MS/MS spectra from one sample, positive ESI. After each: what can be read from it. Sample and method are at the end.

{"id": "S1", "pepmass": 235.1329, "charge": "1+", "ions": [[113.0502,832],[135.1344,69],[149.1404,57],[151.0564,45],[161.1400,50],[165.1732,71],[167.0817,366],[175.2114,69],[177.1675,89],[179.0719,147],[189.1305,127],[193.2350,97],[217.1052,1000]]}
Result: Composition C14H19O3+; not identified further. This scan alone may not settle the call. Much of the strong signal is not assigned to this ion. Eluted at 384 s.

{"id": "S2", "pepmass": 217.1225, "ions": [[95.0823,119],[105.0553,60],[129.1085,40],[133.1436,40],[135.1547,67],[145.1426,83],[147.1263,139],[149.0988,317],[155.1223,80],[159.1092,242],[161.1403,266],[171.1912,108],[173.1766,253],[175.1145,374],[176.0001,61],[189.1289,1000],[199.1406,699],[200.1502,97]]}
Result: Composition C14H17O2+; not identified further. This scan alone may not settle the call. Much of the strong signal is not assigned to this ion. Eluted at 384 s.

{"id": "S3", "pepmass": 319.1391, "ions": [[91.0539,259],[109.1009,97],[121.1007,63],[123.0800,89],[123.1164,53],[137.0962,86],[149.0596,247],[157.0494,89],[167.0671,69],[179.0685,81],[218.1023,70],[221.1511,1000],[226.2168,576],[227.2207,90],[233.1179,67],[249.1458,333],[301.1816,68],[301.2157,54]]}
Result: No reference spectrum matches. Formula: undetermined. Low-mass fragments fit 157.0494 C7H9O4+, 137.0962 C9H13O+, 123.1164 C9H15+, 121.1007 C9H13+, 109.1009 C8H13+, 91.0539 C7H7+. Commonly read as 91.0539 (benzyl or tropylium), though other structures fit. Eluted at 389 s.

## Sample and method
Sample origin: Homo sapiens
Acquired on: LTQ Orbitrap Velos
This injection: method: lipidomics, positive mode, HSS T3 column, LTQ Orbitrap Velos; time: 24 h; extract: MPLEx chloroform phase (lipids); material: primary human microvascular endothelial cells; treatment: mock infection
Study: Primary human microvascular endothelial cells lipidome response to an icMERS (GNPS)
